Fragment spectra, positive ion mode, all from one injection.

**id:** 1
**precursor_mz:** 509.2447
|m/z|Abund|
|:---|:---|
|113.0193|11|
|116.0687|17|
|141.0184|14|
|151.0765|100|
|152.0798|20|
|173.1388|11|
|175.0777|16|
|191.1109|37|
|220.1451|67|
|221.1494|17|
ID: Low-mass fragments fit 173.1388 C7H17N4O+. Formula: undetermined. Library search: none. RT = 307 s

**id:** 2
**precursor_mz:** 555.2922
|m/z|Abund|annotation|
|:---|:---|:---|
|95.0855|6|C7H11+|
|98.9838|16|H4O4P+|
|109.1016|6|C8H13+|
|123.1158|5|C9H15+|
|155.0101|100|C3H8O5P+|
|239.2370|15|C16H31O+|
|313.2732|45|C19H37O3+|
|314.2787|9||
|317.0612|12|C9H18O10P+|
|393.2427|8||
ID: Probably LPI 16:0, C25H49O12P, as [M+H-H2O]+. (p = 0.72). RT = 377 s

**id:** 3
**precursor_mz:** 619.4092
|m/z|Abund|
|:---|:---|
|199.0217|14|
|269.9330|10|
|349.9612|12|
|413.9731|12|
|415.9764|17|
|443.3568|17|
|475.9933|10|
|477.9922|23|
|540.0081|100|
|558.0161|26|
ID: Formula: undetermined. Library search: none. RT = 456 s

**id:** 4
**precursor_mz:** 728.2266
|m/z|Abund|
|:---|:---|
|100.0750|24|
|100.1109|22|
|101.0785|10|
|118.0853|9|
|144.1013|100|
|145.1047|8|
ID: Low-mass fragments fit 118.0853 C5H12NO2+, 100.1109 C6H14N+. Formula: undetermined. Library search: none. RT = 184 s

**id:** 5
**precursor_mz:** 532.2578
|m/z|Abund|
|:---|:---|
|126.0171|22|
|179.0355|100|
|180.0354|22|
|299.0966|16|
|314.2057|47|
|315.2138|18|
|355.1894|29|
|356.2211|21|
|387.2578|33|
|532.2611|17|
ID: Formula: undetermined. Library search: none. RT = 265 s

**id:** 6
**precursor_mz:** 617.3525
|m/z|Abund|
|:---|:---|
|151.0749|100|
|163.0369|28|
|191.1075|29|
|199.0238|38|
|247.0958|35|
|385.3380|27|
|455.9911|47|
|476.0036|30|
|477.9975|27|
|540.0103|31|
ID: Formula: undetermined. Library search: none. RT = 338 s

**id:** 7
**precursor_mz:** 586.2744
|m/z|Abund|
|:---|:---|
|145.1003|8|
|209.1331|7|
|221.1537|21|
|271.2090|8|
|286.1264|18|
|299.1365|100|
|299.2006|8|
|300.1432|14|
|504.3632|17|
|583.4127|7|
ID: Low-mass fragments fit 145.1003 C11H13+. Formula: undetermined. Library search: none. RT = 566 s

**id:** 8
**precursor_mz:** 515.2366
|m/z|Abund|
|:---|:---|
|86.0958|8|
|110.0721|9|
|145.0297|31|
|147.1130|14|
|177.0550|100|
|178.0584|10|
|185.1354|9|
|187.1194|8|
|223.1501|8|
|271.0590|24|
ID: Low-mass fragments fit 86.0958 C5H12N+. Formula: undetermined. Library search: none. RT = 245 s

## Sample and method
Organism: Mus musculus
Acquired on: maXis
Preparation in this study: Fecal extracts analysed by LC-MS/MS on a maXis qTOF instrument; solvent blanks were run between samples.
Method: maXis qTOF, LC-MS/MS
Time: week 1
Material: feces
Treatment: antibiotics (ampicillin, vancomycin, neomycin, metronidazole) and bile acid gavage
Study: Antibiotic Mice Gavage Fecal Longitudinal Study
